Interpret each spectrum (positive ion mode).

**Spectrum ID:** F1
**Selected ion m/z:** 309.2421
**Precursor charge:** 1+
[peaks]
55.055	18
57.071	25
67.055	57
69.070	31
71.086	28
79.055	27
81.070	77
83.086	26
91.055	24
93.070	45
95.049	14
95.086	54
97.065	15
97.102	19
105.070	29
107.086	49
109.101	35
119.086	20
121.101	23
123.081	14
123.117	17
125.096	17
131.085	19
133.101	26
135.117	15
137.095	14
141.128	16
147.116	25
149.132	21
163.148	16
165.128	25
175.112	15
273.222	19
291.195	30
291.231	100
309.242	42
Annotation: Composition C19H33O3+; not identified further. Retention time: 367 s.
Assigned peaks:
- 55.055: C4H7+
- 57.071: C4H9+
- 67.055: C5H7+
- 69.070: C5H9+
- 71.086: C5H11+
- 79.055: C6H7+
- 81.070: C6H9+
- 83.086: C6H11+
- 91.055: C7H7+
- 93.070: C7H9+
- 95.049: C6H7O+
- 95.086: C7H11+
- 97.065: C6H9O+
- 97.102: C7H13+
- 105.070: C8H9+
- 107.086: C8H11+
- 109.101: C8H13+
- 119.086: C9H11+
- 121.101: C9H13+
- 123.081: C8H11O+
- 123.117: C9H15+
- 125.096: C8H13O+
- 131.085: C10H11+
- 133.101: C10H13+
- 135.117: C10H15+
- 141.128: C9H17O+
- 147.116: C11H15+
- 149.132: C11H17+
- 163.148: C12H19+
- 165.128: C11H17O+
- 273.222: C19H29O+ (2 H2O lost)
- 309.242: C19H33O3+ (precursor)

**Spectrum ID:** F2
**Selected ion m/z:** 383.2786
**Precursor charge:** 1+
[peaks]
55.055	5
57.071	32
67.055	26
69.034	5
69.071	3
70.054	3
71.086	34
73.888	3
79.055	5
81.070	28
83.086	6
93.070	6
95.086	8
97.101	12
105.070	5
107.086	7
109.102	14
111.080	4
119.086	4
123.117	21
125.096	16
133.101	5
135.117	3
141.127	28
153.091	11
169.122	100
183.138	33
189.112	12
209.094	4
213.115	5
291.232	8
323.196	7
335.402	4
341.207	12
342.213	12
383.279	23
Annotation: Best ion formula, uncertain: C22H39O5+. Retention time: 370 s.
Assigned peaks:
- 55.055: C4H7+
- 57.071: C4H9+
- 67.055: C5H7+
- 69.034: C4H5O+
- 71.086: C5H11+
- 79.055: C6H7+
- 81.070: C6H9+
- 83.086: C6H11+
- 93.070: C7H9+
- 95.086: C7H11+
- 97.101: C7H13+
- 105.070: C8H9+
- 107.086: C8H11+
- 109.102: C8H13+
- 119.086: C9H11+
- 123.117: C9H15+
- 125.096: C8H13O+
- 133.101: C10H13+
- 141.127: C9H17O+
- 153.091: C9H13O2+
- 169.122: C10H17O2+
- 183.138: C11H19O2+
- 189.112: C9H17O4+
- 291.232: C19H31O2+ (C3H8O3 lost)
- 383.279: C22H39O5+ (precursor)

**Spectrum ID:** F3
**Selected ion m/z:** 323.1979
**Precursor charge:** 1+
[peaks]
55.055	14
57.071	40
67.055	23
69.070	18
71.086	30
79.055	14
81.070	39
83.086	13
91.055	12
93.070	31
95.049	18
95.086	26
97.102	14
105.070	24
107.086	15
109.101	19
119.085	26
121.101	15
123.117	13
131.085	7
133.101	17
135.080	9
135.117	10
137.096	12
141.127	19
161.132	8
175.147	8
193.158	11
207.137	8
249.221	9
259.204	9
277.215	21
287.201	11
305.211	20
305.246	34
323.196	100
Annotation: Small ions: 135.117 C10H15+, 135.080 C9H11O+, 133.101 C10H13+, 123.117 C9H15+, 119.085 C9H11+, 109.101 C8H13+, 107.086 C8H11+, 105.070 C8H9+, 97.102 C7H13+, 95.086 C7H11+, 95.049 C6H7O+, 93.070 C7H9+, 91.055 C7H7+, 83.086 C6H11+, 81.070 C6H9+, 79.055 C6H7+, 71.086 C5H11+, 69.070 C5H9+. Formula: undetermined. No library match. Retention time: 375 s.

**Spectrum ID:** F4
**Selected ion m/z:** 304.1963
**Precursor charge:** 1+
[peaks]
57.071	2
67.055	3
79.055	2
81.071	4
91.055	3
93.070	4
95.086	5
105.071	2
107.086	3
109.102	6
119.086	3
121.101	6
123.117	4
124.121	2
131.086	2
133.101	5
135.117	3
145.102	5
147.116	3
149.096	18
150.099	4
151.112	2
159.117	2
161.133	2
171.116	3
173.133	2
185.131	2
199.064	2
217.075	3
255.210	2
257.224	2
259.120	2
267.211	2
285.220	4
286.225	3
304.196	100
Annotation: Small ions: 109.102 C8H13+, 95.086 C7H11+, 93.070 C7H9+, 91.055 C7H7+, 81.071 C6H9+, 79.055 C6H7+. Formula: undetermined. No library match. Retention time: 376 s.

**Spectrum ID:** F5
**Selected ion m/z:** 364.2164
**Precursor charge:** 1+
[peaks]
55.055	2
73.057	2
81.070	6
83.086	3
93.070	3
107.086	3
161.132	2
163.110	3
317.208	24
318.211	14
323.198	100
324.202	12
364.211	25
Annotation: Mass differences fit CH2O2 to 318.211. Small ions: 81.070 C6H9+. Formula: undetermined. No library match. Retention time: 378 s.

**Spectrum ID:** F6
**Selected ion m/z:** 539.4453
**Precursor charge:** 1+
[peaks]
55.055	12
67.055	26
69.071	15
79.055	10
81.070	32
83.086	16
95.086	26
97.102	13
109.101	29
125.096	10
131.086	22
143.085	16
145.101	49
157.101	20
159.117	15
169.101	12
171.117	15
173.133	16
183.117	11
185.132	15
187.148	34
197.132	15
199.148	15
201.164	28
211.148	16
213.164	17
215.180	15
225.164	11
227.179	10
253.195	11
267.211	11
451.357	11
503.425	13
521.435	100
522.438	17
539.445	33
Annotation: Best ion formula, uncertain: C36H59O3+. Retention time: 380 s.
Assigned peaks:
- 55.055: C4H7+
- 67.055: C5H7+
- 69.071: C5H9+
- 79.055: C6H7+
- 81.070: C6H9+
- 83.086: C6H11+
- 95.086: C7H11+
- 97.102: C7H13+
- 109.101: C8H13+
- 125.096: C8H13O+
- 131.086: C10H11+
- 143.085: C11H11+
- 145.101: C11H13+
- 157.101: C12H13+
- 159.117: C12H15+
- 169.101: C13H13+
- 171.117: C13H15+
- 173.133: C13H17+
- 183.117: C14H15+
- 185.132: C14H17+
- 187.148: C14H19+
- 197.132: C15H17+
- 199.148: C15H19+
- 201.164: C15H21+
- 211.148: C16H19+
- 213.164: C16H21+
- 215.180: C16H23+
- 225.164: C17H21+
- 267.211: C20H27+
- 451.357: C31H47O2+ (C5H12O lost)
- 503.425: C36H55O+ (2 H2O lost)
- 539.445: C36H59O3+ (precursor)

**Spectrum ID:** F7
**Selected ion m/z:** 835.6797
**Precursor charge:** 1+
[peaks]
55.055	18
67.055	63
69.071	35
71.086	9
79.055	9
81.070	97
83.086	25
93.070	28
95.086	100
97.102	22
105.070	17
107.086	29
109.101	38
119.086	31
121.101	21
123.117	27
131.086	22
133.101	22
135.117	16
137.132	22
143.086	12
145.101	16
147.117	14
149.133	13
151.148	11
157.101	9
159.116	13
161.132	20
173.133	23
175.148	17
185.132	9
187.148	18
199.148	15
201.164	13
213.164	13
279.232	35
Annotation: Small ions: 173.133 C13H17+, 157.101 C12H13+, 151.148 C11H19+, 149.133 C11H17+, 145.101 C11H13+, 143.086 C11H11+, 137.132 C10H17+, 135.117 C10H15+, 133.101 C10H13+, 131.086 C10H11+, 123.117 C9H15+, 121.101 C9H13+, 119.086 C9H11+, 109.101 C8H13+, 107.086 C8H11+, 105.070 C8H9+, 97.102 C7H13+, 95.086 C7H11+, 93.070 C7H9+, 83.086 C6H11+, 81.070 C6H9+, 79.055 C6H7+. Formula: undetermined. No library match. Retention time: 381 s.

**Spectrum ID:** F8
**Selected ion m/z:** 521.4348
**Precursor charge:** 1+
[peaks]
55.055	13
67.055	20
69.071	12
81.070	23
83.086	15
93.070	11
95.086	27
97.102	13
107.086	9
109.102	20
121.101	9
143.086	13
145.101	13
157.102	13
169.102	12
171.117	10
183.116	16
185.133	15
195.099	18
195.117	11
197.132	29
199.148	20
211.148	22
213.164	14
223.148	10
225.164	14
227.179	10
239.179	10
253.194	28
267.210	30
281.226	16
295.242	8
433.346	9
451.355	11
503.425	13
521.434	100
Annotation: Best ion formula, uncertain: C36H57O2+. Another ion of the same compound would help confirm this. Retention time: 381 s.
Assigned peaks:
- 55.055: C4H7+
- 67.055: C5H7+
- 69.071: C5H9+
- 81.070: C6H9+
- 83.086: C6H11+
- 93.070: C7H9+
- 95.086: C7H11+
- 97.102: C7H13+
- 107.086: C8H11+
- 109.102: C8H13+
- 121.101: C9H13+
- 143.086: C11H11+
- 145.101: C11H13+
- 157.102: C12H13+
- 169.102: C13H13+
- 171.117: C13H15+
- 183.116: C14H15+
- 185.133: C14H17+
- 195.117: C15H15+
- 197.132: C15H17+
- 199.148: C15H19+
- 211.148: C16H19+
- 213.164: C16H21+
- 223.148: C17H19+
- 225.164: C17H21+
- 281.226: C21H29+
- 295.242: C22H31+
- 503.425: C36H55O+ (H2O lost)
- 521.434: C36H57O2+ (precursor)

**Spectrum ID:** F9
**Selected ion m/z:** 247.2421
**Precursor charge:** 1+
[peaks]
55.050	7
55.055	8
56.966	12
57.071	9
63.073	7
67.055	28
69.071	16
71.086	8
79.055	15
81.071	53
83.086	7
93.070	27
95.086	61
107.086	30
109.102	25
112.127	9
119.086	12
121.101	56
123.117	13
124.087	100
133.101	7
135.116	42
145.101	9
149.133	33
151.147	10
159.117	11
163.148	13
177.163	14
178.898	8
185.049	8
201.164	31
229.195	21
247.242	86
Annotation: Composition C18H31+; not identified further. Retention time: 385 s.
Ranked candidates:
- octadeca-7,9,12-trien-6-ol, CCCCCC=CCC=CC=CC(O)CCCCC as [M+H-H2O]+ 16%
- octadeca-9,12,15-trien-8-ol, CCC=CCC=CCC=CC(O)CCCCCCC as [M+H-H2O]+ 8%
- octadeca-3,6,9,12-tetraene, CCC=CCC=CCC=CCC=CCCCCC as [M+H]+ 6%
- something else 70%
Assigned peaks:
- 55.055: C4H7+
- 57.071: C4H9+
- 67.055: C5H7+
- 69.071: C5H9+
- 71.086: C5H11+
- 79.055: C6H7+
- 81.071: C6H9+
- 83.086: C6H11+
- 93.070: C7H9+
- 95.086: C7H11+
- 107.086: C8H11+
- 109.102: C8H13+
- 119.086: C9H11+
- 121.101: C9H13+
- 123.117: C9H15+
- 133.101: C10H13+
- 135.116: C10H15+
- 149.133: C11H17+ (C7H14 lost)
- 163.148: C12H19+ (C6H12 lost)
- 177.163: C13H21+ (C5H10 lost)
- 247.242: C18H31+ (precursor)

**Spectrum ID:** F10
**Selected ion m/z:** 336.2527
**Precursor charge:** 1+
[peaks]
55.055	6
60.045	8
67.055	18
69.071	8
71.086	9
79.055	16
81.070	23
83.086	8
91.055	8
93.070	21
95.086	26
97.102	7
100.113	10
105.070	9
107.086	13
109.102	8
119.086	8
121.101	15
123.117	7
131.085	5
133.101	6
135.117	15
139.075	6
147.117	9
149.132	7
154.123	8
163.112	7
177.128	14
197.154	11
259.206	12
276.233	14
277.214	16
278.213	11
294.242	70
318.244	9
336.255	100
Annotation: Composition C20H34NO3+; not identified further. Retention time: 387 s.
Assigned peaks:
- 55.055: C4H7+
- 60.045: C2H6NO+
- 67.055: C5H7+
- 69.071: C5H9+
- 71.086: C5H11+
- 79.055: C6H7+
- 81.070: C6H9+
- 83.086: C6H11+
- 91.055: C7H7+
- 93.070: C7H9+
- 95.086: C7H11+
- 97.102: C7H13+
- 100.113: C6H14N+
- 105.070: C8H9+
- 107.086: C8H11+
- 109.102: C8H13+
- 119.086: C9H11+
- 121.101: C9H13+
- 123.117: C9H15+
- 131.085: C10H11+
- 133.101: C10H13+
- 135.117: C10H15+
- 139.075: C8H11O2+
- 147.117: C11H15+
- 149.132: C11H17+
- 154.123: C9H16NO+
- 163.112: C11H15O+
- 177.128: C12H17O+
- 197.154: C12H21O2+
- 259.206: C18H27O+ (C2H7NO2 lost)
- 276.233: C18H30NO+ (C2H4O2 lost)
- 318.244: C20H32NO2+ (H2O lost)
- 336.255: C20H34NO3+ (precursor)

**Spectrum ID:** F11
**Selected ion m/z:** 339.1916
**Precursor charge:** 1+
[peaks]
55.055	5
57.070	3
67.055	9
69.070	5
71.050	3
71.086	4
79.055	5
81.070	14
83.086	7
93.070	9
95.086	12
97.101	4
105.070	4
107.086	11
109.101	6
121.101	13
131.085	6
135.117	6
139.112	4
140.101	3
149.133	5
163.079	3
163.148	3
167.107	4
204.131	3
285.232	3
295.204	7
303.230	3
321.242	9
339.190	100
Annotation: Mass differences fit CO2 to 295.204. Small ions: 163.148 C12H19+, 149.133 C11H17+, 139.112 C9H15O+, 131.085 C10H11+, 121.101 C9H13+, 109.101 C8H13+, 107.086 C8H11+, 105.070 C8H9+, 97.101 C7H13+, 95.086 C7H11+, 93.070 C7H9+, 83.086 C6H11+, 81.070 C6H9+, 71.086 C5H11+, 69.070 C5H9+, 67.055 C5H7+. Formula candidates: C17H27N2O5+ 0.12. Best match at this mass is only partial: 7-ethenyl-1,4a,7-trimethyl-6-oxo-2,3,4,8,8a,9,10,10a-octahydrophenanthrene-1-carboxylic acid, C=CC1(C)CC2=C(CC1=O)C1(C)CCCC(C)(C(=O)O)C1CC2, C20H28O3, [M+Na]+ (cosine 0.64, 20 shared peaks). Retention time: 388 s.

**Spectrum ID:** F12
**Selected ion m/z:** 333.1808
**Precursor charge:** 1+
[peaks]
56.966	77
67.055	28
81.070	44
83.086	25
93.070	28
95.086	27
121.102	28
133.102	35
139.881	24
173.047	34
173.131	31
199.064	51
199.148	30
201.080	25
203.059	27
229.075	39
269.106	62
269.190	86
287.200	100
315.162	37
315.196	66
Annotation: Small ions: 133.102 C10H13+, 121.102 C9H13+, 95.086 C7H11+, 93.070 C7H9+, 81.070 C6H9+. Formula: undetermined. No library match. Retention time: 395 s.

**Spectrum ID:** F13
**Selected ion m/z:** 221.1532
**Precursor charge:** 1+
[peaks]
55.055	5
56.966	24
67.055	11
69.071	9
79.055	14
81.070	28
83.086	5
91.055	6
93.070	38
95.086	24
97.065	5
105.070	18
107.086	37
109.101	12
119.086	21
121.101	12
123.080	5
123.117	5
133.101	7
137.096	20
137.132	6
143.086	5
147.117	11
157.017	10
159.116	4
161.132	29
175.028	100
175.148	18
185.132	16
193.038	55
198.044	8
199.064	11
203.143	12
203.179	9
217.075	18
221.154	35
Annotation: Composition C14H21O2+; not identified further. Retention time: 395 s.
Assigned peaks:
- 55.055: C4H7+
- 67.055: C5H7+
- 69.071: C5H9+
- 79.055: C6H7+
- 81.070: C6H9+
- 83.086: C6H11+
- 91.055: C7H7+
- 93.070: C7H9+
- 95.086: C7H11+
- 97.065: C6H9O+
- 105.070: C8H9+
- 107.086: C8H11+
- 109.101: C8H13+
- 119.086: C9H11+
- 121.101: C9H13+
- 123.080: C8H11O+ (C6H10O lost)
- 123.117: C9H15+ (C5H6O2 lost)
- 133.101: C10H13+ (C4H8O2 lost)
- 137.096: C9H13O+ (C5H8O lost)
- 137.132: C10H17+ (C4H4O2 lost)
- 143.086: C11H11+ (C3H10O2 lost)
- 147.117: C11H15+ (C3H6O2 lost)
- 159.116: C12H15+ (C2H6O2 lost)
- 161.132: C12H17+ (C2H4O2 lost)
- 175.148: C13H19+ (CH2O2 lost)
- 185.132: C14H17+ (2 H2O lost)
- 203.143: C14H19O+ (H2O lost)
- 221.154: C14H21O2+ (precursor)

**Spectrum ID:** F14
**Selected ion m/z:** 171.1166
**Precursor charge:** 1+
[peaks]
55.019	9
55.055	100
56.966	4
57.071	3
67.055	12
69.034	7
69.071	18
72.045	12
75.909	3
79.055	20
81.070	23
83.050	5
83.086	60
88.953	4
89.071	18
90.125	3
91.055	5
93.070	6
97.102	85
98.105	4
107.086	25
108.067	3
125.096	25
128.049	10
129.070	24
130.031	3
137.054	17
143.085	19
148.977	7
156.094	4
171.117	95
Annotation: Best ion formula, uncertain: C13H15+. Retention time: 395 s.
Assigned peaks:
- 55.055: C4H7+
- 67.055: C5H7+
- 69.071: C5H9+
- 79.055: C6H7+ (C7H8 lost)
- 81.070: C6H9+ (C7H6 lost)
- 83.086: C6H11+ (C7H4 lost)
- 91.055: C7H7+ (C6H8 lost)
- 93.070: C7H9+ (C6H6 lost)
- 107.086: C8H11+ (C5H4 lost)
- 129.070: C10H9+ (C3H6 lost)
- 143.085: C11H11+ (C2H4 lost)
- 171.117: C13H15+ (precursor)

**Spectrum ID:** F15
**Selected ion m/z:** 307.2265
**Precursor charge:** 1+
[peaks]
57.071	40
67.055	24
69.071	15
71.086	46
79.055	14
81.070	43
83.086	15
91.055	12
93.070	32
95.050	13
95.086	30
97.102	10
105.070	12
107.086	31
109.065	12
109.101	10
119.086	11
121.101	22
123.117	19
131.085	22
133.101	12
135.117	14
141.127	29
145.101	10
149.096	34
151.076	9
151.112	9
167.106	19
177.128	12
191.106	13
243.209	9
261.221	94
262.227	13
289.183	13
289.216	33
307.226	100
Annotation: Composition C19H31O3+; not identified further. Retention time: 397 s.
Assigned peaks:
- 57.071: C4H9+
- 67.055: C5H7+
- 69.071: C5H9+
- 71.086: C5H11+
- 79.055: C6H7+
- 81.070: C6H9+
- 83.086: C6H11+
- 91.055: C7H7+
- 93.070: C7H9+
- 95.050: C6H7O+
- 95.086: C7H11+
- 97.102: C7H13+
- 105.070: C8H9+
- 107.086: C8H11+
- 109.065: C7H9O+
- 109.101: C8H13+
- 119.086: C9H11+
- 121.101: C9H13+
- 123.117: C9H15+
- 131.085: C10H11+
- 133.101: C10H13+
- 135.117: C10H15+
- 141.127: C9H17O+
- 145.101: C11H13+
- 149.096: C10H13O+
- 151.076: C9H11O2+
- 151.112: C10H15O+
- 177.128: C12H17O+
- 191.106: C12H15O2+
- 307.226: C19H31O3+ (precursor)

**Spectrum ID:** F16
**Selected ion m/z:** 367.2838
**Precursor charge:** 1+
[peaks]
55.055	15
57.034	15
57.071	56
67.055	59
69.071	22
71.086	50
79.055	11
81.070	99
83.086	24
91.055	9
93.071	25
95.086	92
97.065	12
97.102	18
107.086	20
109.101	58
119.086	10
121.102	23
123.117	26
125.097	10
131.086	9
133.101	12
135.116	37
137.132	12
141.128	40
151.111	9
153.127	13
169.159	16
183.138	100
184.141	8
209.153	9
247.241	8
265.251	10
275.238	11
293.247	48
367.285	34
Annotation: Ion C22H39O4+, likely [M+H]+ of C22H38O4; structure open. Class: Fatty Acyls. Retention time: 403 s.
Assigned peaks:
- 55.055: C4H7+
- 57.034: C3H5O+
- 57.071: C4H9+
- 67.055: C5H7+
- 69.071: C5H9+
- 71.086: C5H11+
- 79.055: C6H7+
- 81.070: C6H9+
- 83.086: C6H11+
- 91.055: C7H7+
- 93.071: C7H9+
- 95.086: C7H11+
- 97.065: C6H9O+
- 97.102: C7H13+
- 107.086: C8H11+
- 109.101: C8H13+
- 119.086: C9H11+
- 121.102: C9H13+
- 123.117: C9H15+
- 125.097: C8H13O+
- 131.086: C10H11+
- 133.101: C10H13+
- 135.116: C10H15+
- 137.132: C10H17+
- 141.128: C9H17O+
- 151.111: C10H15O+
- 153.127: C10H17O+
- 169.159: C11H21O+
- 183.138: C11H19O2+
- 275.238: C19H31O+ (C3H8O3 lost)
- 367.285: C22H39O4+ (precursor)

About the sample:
Mass spectrometer: Q Exactive
Run type: blank
Method: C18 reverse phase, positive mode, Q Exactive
Data set: ONR Primary - Stool and Plasma
Keywords: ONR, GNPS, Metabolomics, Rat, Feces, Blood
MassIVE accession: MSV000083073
